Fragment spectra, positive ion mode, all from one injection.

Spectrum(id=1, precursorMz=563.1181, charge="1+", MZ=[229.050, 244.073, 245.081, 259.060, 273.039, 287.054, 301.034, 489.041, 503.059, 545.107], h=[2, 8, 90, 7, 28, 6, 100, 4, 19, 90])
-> Likely formula C29H22O12 ([M+H]+, ion C29H23O12+). It comes off at 4.6 min.
Peak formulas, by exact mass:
  545.107 C29H21O11+ (loss of H2O)
  301.034 C15H9O7+
  287.054 C15H11O6+
  273.039 C14H9O6+
  259.060 C14H11O5+
  245.081 C14H13O4+

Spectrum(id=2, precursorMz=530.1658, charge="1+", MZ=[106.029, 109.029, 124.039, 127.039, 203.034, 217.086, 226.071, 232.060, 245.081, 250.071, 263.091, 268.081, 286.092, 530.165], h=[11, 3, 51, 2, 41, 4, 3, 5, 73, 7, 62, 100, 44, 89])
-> Tentative formulas, best first: C26H28NO11+ (score 0.89, explains 100%). Assuming C26H28NO11+: assigned ions: 286.092 C12H16NO7+, 268.081 C12H14NO6+, 263.091 C14H15O5+, 250.071 C12H12NO5+, 245.081 C14H13O4+, 232.060 C12H10NO4+, 217.086 C13H13O3+, 203.034 C11H7O4+. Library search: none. It comes off at 4.6 min.

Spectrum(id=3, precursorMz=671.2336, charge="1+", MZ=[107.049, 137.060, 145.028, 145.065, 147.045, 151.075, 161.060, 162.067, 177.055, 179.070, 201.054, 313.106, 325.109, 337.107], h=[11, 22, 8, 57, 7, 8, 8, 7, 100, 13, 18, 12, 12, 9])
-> Ion formula probably C34H39O14+. It comes off at 4.6 min.
Peak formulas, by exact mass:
  337.107 C20H17O5+
  325.109 C19H17O5+
  313.106 C18H17O5+
  201.054 C12H9O3+
  179.070 C10H11O3+
  177.055 C10H9O3+
  161.060 C10H9O2+
  151.075 C9H11O2+
  147.045 C9H7O2+
  145.065 C10H9O+
  145.028 C9H5O2+
  137.060 C8H9O2+
  107.049 C7H7O+

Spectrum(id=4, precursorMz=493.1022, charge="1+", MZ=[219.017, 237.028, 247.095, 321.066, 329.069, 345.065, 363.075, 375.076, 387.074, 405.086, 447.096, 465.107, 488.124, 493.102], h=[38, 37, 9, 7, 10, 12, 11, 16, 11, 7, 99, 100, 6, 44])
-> Neutral losses: CO to 465.107, CH2O2 to 447.096. No confident formula. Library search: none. It comes off at 4.7 min.

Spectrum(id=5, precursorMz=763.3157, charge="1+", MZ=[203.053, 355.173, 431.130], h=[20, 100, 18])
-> Ion formula probably C36H52NaO16+. It comes off at 4.8 min.
Peak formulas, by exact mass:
  431.130 C20H24NaO9+
  355.173 C16H28NaO7+
  203.053 C6H12NaO6+

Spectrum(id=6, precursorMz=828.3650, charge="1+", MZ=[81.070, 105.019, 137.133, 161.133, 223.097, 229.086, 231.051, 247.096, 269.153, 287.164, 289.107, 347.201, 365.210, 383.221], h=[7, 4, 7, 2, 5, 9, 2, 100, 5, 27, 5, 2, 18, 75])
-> Ion formula probably C39H58NO18+. It comes off at 5.1 min.
Peak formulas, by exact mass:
  383.221 C24H31O4+
  365.210 C24H29O3+
  289.107 C16H17O5+
  287.164 C18H23O3+
  247.096 C14H15O4+
  229.086 C14H13O3+
  223.097 C12H15O4+
  137.133 C10H17+
  81.070 C6H9+

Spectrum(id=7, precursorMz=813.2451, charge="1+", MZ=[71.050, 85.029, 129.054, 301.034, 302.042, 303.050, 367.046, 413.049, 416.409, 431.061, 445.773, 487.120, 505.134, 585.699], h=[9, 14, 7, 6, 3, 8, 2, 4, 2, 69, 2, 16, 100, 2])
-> Ion formula probably C36H45O21+. It comes off at 5.2 min.
Peak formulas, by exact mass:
  505.134 C24H25O12+
  431.061 C20H15O11+
  413.049 C20H13O10+
  303.050 C15H11O7+
  301.034 C15H9O7+
  129.054 C6H9O3+
  85.029 C4H5O2+
  71.050 C4H7O+

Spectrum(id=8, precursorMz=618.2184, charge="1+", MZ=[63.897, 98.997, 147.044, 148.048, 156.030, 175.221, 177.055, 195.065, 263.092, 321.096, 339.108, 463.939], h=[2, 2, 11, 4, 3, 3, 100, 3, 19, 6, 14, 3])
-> [M+NH4]+ of C30H32O13; a weak lead is COc1cc(C=CC(=O)OCC2OC(OC(C)(C)C3Cc4cc5ccc(=O)oc5c(O)c4O3)C(O)C(O)C2O)ccc1O or something close to it. It comes off at 5.2 min.
Possible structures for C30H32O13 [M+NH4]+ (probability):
  COc1cc(C=CC(=O)OCC2OC(OC(C)(C)C3Cc4cc5ccc(=O)oc5c(O)c4O3)C(O)C(O)C2O)ccc1O (13%)
  other (87%)
Peak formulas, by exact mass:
  339.108 C16H19O8+
  263.092 C14H15O5+
  177.055 C10H9O3+
  147.044 C9H7O2+

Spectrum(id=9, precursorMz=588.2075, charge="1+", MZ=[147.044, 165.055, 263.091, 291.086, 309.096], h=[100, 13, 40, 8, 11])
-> [M+NH4]+ of C29H30O12; a weak lead is Apiumoside, CC(C)(OC1OC(COC(=O)C=Cc2ccc(O)cc2)C(O)C(O)C1O)C1Cc2cc3ccc(=O)oc3c(O)c2O1 or something close to it. It comes off at 5.2 min.
Possible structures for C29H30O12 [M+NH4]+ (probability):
  Apiumoside, CC(C)(OC1OC(COC(=O)C=Cc2ccc(O)cc2)C(O)C(O)C1O)C1Cc2cc3ccc(=O)oc3c(O)c2O1 (22%)
  other (78%)
Peak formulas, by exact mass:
  309.096 C15H17O7+
  291.086 C15H15O6+
  263.091 C14H15O5+
  165.055 C9H9O3+
  147.044 C9H7O2+

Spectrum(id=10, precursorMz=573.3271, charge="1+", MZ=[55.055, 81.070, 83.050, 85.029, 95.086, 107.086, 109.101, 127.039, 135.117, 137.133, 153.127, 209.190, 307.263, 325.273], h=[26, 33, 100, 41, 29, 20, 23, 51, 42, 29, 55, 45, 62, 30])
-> Likely formula C29H48O11 ([M+H]+, ion C29H49O11+). Class: Prenol lipids. It comes off at 5.3 min.
Peak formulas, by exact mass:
  325.273 C20H37O3+
  307.263 C20H35O2+
  209.190 C14H25O+
  153.127 C10H17O+
  137.133 C10H17+
  135.117 C10H15+
  127.039 C6H7O3+
  109.101 C8H13+
  107.086 C8H11+
  95.086 C7H11+
  85.029 C4H5O2+
  83.050 C5H7O+
  81.070 C6H9+
  55.055 C4H7+

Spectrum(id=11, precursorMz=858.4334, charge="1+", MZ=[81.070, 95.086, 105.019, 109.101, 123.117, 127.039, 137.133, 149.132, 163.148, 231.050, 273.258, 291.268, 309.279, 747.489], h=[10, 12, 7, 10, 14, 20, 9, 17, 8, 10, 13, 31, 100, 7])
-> Small ions: 163.148 C12H19+, 149.132 C11H17+, 137.133 C10H17+, 127.039 C6H7O3+, 123.117 C9H15+, 109.101 C8H13+, 105.019 C3H5O4+, 95.086 C7H11+, 81.070 C6H9+. No confident formula. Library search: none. It comes off at 5.4 min.

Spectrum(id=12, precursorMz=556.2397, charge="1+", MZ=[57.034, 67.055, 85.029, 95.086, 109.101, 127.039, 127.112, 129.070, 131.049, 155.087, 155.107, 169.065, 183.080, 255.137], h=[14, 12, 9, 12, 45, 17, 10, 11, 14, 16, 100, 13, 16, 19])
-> Ion formula probably C26H38NO12+. A better scan would help confirm this. It comes off at 5.4 min.
Peak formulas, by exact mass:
  183.080 C13H11O+
  169.065 C12H9O+
  155.107 C9H15O2+
  131.049 C9H7O+
  129.070 C10H9+
  127.112 C8H15O+
  127.039 C6H7O3+
  109.101 C8H13+
  95.086 C7H11+
  85.029 C4H5O2+
  67.055 C5H7+
  57.034 C3H5O+

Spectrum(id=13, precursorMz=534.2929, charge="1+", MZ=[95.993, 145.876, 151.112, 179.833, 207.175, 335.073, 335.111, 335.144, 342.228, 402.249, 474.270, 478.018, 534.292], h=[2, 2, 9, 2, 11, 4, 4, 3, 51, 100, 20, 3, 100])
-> Ion formula probably C25H44NO11+. A better scan would help confirm this. It comes off at 5.4 min.
Peak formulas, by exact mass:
  534.292 C25H44NO11+ precursor
  474.270 C23H40NO9+ (loss of C2H4O2)
  402.249 C20H36NO7+
  342.228 C18H32NO5+
  207.175 C14H23O+
  151.112 C10H15O+

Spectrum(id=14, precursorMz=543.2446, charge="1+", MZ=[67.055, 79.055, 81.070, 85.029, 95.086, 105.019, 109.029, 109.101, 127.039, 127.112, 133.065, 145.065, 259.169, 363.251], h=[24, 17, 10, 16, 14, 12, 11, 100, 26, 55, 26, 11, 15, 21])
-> Ion formula probably C26H39O12+. It comes off at 5.5 min.
Peak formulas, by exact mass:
  259.169 C17H23O2+
  145.065 C10H9O+
  133.065 C9H9O+
  127.112 C8H15O+
  127.039 C6H7O3+
  109.101 C8H13+
  109.029 C6H5O2+
  105.019 C3H5O4+
  95.086 C7H11+
  85.029 C4H5O2+
  81.070 C6H9+
  79.055 C6H7+
  67.055 C5H7+

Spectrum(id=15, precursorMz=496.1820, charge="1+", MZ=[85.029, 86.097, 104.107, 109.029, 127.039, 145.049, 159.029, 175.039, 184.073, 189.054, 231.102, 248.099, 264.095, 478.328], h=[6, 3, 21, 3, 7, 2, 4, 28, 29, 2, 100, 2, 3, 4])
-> Ion formula probably C23H30NO11+. It comes off at 5.5 min.
Peak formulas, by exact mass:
  231.102 C14H15O3+
  184.073 C9H12O4+•
  175.039 C10H7O3+
  127.039 C6H7O3+
  85.029 C4H5O2+

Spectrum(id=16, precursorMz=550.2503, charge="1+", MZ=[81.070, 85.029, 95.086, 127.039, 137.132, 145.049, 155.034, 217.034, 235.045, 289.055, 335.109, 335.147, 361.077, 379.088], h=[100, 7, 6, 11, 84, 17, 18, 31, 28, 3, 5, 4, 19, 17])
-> Likely formula C24H36O13 ([M+NH4]+, ion C24H40NO13+). A better scan would help confirm this. It comes off at 5.6 min.
Peak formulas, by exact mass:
  379.088 C14H19O12+
  361.077 C14H17O11+
  235.045 C8H11O8+
  217.034 C8H9O7+
  155.034 C7H7O4+
  145.049 C6H9O4+
  137.132 C10H17+
  127.039 C6H7O3+
  95.086 C7H11+
  85.029 C4H5O2+
  81.070 C6H9+

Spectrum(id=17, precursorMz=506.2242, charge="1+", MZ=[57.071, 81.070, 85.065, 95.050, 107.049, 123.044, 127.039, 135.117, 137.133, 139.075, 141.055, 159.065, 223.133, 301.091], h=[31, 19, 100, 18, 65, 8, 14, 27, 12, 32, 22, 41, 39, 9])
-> Ion formula probably C22H36NO12+. This ion alone may not settle the call. It comes off at 5.6 min.
Peak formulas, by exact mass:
  301.091 C13H17O8+
  223.133 C13H19O3+
  159.065 C7H11O4+
  141.055 C7H9O3+
  139.075 C8H11O2+
  137.133 C10H17+
  135.117 C10H15+
  127.039 C6H7O3+
  123.044 C7H7O2+
  107.049 C7H7O+
  95.050 C6H7O+
  85.065 C5H9O+
  81.070 C6H9+
  57.071 C4H9+

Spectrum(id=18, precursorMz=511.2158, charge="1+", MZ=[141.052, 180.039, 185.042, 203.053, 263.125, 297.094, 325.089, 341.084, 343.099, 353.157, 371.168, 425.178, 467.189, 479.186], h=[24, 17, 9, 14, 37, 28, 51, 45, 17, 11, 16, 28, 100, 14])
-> Likely formula C23H36O11 ([M+Na]+, ion C23H36NaO11+). This ion alone may not settle the call. It comes off at 5.6 min.
Peak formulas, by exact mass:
  467.189 C21H32NaO10+ (loss of C2H4O)
  425.178 C19H30NaO9+ (loss of C4H6O2)
  371.168 C16H28NaO8+
  353.157 C16H26NaO7+
  343.099 C13H20NaO9+
  341.084 C13H18NaO9+
  325.089 C13H18NaO8+
  297.094 C12H18NaO7+
  263.125 C13H20NaO4+
  203.053 C6H12NaO6+
  185.042 C6H10NaO5+
  141.052 C5H10NaO3+

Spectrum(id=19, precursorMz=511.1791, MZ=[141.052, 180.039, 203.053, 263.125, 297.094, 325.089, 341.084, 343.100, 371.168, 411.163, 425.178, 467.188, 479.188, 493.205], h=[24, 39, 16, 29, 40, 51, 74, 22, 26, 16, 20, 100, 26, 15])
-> Ion formula probably C22H32NaO12+. It comes off at 5.7 min.
Peak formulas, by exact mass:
  467.188 C21H32NaO10+ (loss of CO2)
  425.178 C19H30NaO9+ (loss of C3H2O3)
  411.163 C18H28NaO9+
  371.168 C16H28NaO8+
  343.100 C13H20NaO9+
  341.084 C13H18NaO9+
  325.089 C13H18NaO8+
  297.094 C12H18NaO7+
  263.125 C13H20NaO4+
  203.053 C6H12NaO6+
  141.052 C5H10NaO3+

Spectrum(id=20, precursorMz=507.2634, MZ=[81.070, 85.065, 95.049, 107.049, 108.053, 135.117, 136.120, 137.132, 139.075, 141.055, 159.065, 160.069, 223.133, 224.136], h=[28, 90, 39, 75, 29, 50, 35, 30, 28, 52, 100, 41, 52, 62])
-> Likely formula C23H36O11 ([M+NH4]+, ion C23H40NO11+). The selected precursor is its M+1 isotope peak. It comes off at 5.7 min.

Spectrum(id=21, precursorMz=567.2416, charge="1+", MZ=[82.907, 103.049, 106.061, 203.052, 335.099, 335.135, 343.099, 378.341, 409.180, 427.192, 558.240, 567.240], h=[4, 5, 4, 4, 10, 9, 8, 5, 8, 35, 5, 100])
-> Ion formula probably C26H40NaO12+. A better scan would help confirm this. It comes off at 5.7 min.

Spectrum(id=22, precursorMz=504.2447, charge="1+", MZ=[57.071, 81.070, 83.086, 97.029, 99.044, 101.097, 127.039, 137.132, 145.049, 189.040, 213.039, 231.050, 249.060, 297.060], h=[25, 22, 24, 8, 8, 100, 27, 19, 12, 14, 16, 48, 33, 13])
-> Tentative formulas, best first: C23H38NO11+ (score 0.68, explains 81%). If right, neutral C23H34O11, [M+NH4]+. Assuming C23H38NO11+: peaks explained: 249.060 C9H13O8+, 231.050 C9H11O7+, 213.039 C9H9O6+, 189.040 C7H9O6+, 145.049 C6H9O4+, 137.132 C10H17+, 127.039 C6H7O3+, 101.097 C6H13O+, 99.044 C5H7O2+, 97.029 C5H5O2+, 83.086 C6H11+, 81.070 C6H9+, 57.071 C4H9+. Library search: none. It comes off at 5.7 min.

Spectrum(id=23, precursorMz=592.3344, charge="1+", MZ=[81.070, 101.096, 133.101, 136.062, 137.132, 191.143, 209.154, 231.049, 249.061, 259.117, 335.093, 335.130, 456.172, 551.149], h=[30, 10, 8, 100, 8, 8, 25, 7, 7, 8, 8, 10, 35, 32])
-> Small ions: 136.062 C5H6N5+, 133.101 C10H13+, 101.096 C6H13O+, 81.070 C6H9+. Possible markers: 136.062 (protonated adenine). No confident formula. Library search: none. It comes off at 5.8 min.

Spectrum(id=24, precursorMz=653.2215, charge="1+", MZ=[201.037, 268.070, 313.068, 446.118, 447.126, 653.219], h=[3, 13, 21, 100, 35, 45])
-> Likely formula C32H38O13 ([M+Na]+, ion C32H38NaO13+). A better scan would help confirm this. It comes off at 5.8 min.
Possible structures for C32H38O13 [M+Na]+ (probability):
  CC=C1C(OC2OC(CO)C(O)C(O)C2O)OC=C(C(=O)OCCc2ccc(O)cc2)C1CC(=O)Oc1ccc(CCO)cc1 (5%)
  CC=C1C(OC2OC(CO)C(O)C(O)C2O)OC=C(C(=O)OCCc2ccc(O)cc2)C1CC(=O)OCCc1ccc(O)cc1 (5%)
  other (90%)
Peak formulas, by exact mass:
  653.219 C32H38NaO13+ precursor
  447.126 C20H24NaO10+
  446.118 C20H23NaO10+•
  313.068 C15H14NaO6+
  268.070 C14H13NaO4+•

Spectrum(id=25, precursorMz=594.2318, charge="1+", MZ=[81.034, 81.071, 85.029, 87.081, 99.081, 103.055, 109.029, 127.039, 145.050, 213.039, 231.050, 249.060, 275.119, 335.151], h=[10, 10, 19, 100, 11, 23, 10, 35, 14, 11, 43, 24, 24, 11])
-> Small ions: 127.039 C6H7O3+, 109.029 C6H5O2+, 103.055 C8H7+, 99.081 C6H11O+, 87.081 C5H11O+, 85.029 C4H5O2+, 81.071 C6H9+, 81.034 C5H5O+. Tentative formulas, best first: C25H41NO13P+ (score 0.26, explains 97%). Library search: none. It comes off at 5.8 min.

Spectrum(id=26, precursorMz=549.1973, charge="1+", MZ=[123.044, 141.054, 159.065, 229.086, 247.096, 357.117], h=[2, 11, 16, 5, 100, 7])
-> Ion formula probably C27H33O12+. It comes off at 6.0 min.
Peak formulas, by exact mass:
  247.096 C14H15O4+
  229.086 C14H13O3+
  159.065 C7H11O4+
  141.054 C7H9O3+

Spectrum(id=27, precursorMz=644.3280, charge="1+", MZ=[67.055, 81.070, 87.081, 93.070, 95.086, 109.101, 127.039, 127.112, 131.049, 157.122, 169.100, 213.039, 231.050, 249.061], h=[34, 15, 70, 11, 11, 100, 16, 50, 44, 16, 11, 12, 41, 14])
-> Ion formula probably C31H50NO13+. It comes off at 6.1 min.
Peak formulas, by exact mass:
  249.061 C9H13O8+
  231.050 C9H11O7+
  213.039 C9H9O6+
  157.122 C9H17O2+
  131.049 C9H7O+
  127.112 C8H15O+
  127.039 C6H7O3+
  109.101 C8H13+
  95.086 C7H11+
  93.070 C7H9+
  87.081 C5H11O+
  81.070 C6H9+
  67.055 C5H7+

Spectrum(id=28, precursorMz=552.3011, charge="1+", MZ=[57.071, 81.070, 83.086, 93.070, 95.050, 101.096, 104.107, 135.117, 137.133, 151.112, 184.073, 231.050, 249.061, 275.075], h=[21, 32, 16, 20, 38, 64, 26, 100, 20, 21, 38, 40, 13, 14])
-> Small ions: 137.133 C10H17+, 135.117 C10H15+, 104.107 C5H14NO+, 101.096 C6H13O+, 95.050 C6H7O+, 93.070 C7H9+, 83.086 C6H11+, 81.070 C6H9+. Possible markers: 104.107 (choline). No confident formula. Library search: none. It comes off at 6.2 min.

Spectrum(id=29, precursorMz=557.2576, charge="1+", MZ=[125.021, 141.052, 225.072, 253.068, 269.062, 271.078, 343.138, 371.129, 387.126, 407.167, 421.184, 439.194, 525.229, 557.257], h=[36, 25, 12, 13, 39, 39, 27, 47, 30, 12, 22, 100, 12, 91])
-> Likely formula C25H42O12 ([M+Na]+, ion C25H42NaO12+). It comes off at 6.2 min.
Peak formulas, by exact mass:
  557.257 C25H42NaO12+ precursor
  525.229 C24H38NaO11+ (loss of CH4O)
  439.194 C20H32NaO9+
  421.184 C20H30NaO8+
  407.167 C19H28NaO8+
  387.126 C15H24NaO10+
  343.138 C14H24NaO8+
  271.078 C10H16NaO7+
  253.068 C10H14NaO6+
  141.052 C5H10NaO3+
  125.021 C4H6NaO3+

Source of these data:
Organism: Levisticum officinale
Instrument: Orbitrap Fusion
Sample: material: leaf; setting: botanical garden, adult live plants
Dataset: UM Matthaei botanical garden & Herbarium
